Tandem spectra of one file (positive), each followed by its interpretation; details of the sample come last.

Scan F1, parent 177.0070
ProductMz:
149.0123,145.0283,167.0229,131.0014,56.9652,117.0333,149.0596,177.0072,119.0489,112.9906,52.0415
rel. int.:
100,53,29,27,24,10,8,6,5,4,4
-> Reads as calcium adduct ion (CaC4H9O5+). (p = 0.82). Retention time: 158 s.

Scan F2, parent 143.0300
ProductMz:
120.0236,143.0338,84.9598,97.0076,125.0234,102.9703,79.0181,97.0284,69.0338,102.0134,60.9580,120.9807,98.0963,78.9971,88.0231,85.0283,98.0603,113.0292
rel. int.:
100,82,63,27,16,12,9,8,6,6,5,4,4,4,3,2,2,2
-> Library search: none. No confident formula. Retention time: 161 s.

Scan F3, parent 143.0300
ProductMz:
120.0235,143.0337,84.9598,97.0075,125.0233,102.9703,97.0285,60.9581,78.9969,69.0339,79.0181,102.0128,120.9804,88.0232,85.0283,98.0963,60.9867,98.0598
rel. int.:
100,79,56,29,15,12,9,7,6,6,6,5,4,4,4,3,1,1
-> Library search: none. No confident formula. Retention time: 201 s.

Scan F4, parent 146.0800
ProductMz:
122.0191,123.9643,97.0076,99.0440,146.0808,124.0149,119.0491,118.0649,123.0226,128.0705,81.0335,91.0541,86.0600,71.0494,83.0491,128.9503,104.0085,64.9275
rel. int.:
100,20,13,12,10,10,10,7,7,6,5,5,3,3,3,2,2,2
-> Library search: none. No confident formula. By mass alone: 128.0705 C6H10NO2+, 99.0440 C5H7O2+. Retention time: 201 s.

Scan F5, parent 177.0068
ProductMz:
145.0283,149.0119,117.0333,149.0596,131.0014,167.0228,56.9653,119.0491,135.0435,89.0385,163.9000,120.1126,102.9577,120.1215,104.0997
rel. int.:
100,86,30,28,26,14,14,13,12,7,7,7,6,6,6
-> Reads as calcium adduct ion (CaC4H9O5+). (p = 0.82). Retention time: 225 s.

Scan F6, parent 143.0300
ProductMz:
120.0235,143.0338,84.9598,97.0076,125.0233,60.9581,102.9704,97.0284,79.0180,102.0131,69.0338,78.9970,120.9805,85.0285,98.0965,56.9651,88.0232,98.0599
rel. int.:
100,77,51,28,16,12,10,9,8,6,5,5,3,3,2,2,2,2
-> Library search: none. No confident formula. Retention time: 232 s.

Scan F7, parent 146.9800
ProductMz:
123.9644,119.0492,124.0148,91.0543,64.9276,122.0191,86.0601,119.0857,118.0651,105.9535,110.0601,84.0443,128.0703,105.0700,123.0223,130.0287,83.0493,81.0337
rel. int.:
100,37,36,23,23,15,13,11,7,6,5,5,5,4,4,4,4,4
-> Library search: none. No confident formula. Retention time: 269 s.

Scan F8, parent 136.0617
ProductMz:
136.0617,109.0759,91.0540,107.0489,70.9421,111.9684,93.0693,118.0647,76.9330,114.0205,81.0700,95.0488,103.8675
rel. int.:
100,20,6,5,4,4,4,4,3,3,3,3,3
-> Best ion formula, uncertain: C5H6N5+. Retention time: 303 s.

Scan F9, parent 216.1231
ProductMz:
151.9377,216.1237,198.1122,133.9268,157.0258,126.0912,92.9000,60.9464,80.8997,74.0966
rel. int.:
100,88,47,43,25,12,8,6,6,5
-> Best ion formula, uncertain: C10H18NO4+. This spectrum alone may not be enough to confirm it. Some main peaks are unassigned, so the spectrum may be mixed. Retention time: 325 s.

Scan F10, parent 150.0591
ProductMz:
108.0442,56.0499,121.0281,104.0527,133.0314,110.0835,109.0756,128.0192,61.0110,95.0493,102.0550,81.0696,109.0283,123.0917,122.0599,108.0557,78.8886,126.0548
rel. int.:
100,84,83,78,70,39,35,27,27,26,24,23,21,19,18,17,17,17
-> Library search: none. No confident formula. Neutral losses: CH2O2 to 104.0527, CH4S to 102.0550. By mass alone: 102.0550 C4H8NO2+, 56.0499 C3H6N+. Retention time: 332 s.

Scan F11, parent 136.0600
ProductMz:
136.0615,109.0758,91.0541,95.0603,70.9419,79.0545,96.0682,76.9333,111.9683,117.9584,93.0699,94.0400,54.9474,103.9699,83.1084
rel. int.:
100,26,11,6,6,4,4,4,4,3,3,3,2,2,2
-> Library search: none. No confident formula. By mass alone: 94.0400 C4H4N3+. Retention time: 336 s.

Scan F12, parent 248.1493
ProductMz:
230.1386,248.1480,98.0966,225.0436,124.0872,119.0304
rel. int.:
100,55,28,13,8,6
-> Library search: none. Formula candidates: C11H22NO5+ (score 0.85, explains 63%). The first would be C11H21NO5 as [M+H]+. If C11H22NO5+: peaks explained: 230.1386 C11H20NO4+, 98.0966 C6H12N+. Neutral losses: H2O to 230.1386. Retention time: 354 s.

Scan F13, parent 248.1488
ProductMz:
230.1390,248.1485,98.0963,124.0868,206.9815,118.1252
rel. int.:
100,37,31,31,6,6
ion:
C11H20NO4+,precursor,C6H12N+,-,-,-
-> C11H22NO5+; most likely C11H21NO5 as [M+H]+. No structure assigned. This scan alone may not settle the call. (p = 0.76). Retention time: 446 s.

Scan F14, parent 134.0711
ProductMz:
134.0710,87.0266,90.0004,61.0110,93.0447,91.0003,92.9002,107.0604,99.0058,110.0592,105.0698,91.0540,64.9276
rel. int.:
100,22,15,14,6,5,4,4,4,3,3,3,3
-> C7H8N3+; most likely C7H7N3 as [M+H]+. No structure assigned. Retention time: 479 s.

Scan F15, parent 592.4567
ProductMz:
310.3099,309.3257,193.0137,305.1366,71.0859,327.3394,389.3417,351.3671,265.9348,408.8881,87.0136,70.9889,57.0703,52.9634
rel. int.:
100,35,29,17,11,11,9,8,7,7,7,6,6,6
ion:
C20H40NO+,-,C9H5O5+,-,C5H11+,-,C26H45O2+,-,-,-,-,-,C4H9+,-
-> Best ion formula, uncertain: C35H62NO6+. This spectrum alone may not be enough to confirm it. (p = 0.55). Retention time: 611 s.

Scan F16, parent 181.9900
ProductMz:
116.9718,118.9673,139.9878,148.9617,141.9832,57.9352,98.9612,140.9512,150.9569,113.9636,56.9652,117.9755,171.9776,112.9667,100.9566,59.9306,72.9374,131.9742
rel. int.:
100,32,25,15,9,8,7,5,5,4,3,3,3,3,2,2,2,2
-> Reads as inorganic or metal-containing ion. (p = 0.80). Retention time: 718 s.

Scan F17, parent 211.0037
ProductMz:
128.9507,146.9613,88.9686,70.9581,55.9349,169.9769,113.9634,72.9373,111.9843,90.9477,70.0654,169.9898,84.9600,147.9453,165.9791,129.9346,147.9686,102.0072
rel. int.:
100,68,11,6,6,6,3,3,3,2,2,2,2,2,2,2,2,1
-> Reads as inorganic or metal-containing ion. (p = 0.80). Retention time: 725 s.

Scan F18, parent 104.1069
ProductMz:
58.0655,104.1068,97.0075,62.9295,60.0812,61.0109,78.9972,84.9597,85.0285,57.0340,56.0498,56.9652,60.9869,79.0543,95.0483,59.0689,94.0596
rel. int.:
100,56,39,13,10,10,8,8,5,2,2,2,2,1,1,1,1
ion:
C3H8N+,precursor,-,-,C3H10N+,-,-,-,-,-,-,-,-,-,-,-,-
-> [M]+ of C5H14NO; a weak lead is Choline, C[N+](C)(C)CCO or something close to it. Likely class: Organonitrogen compounds. (p = 0.66). Retention time: 748 s.
Candidates for C5H14NO [M]+, with the chance of each: Choline, C[N+](C)(C)CCO, p=44%; not listed, p=56%

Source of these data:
Source given for the study: C57BL/6N
Instrument: Q Exactive
Latitude and longitude as deposited: 42.06 N, 87.67 W
Material: control food
Method: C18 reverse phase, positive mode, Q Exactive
Extract: methanol-water (1:1)
Time: necropsy
Project: ONR Primary - Stool
Tags: sleep, GNPS, ONR, Stool, Metabolomics
Repository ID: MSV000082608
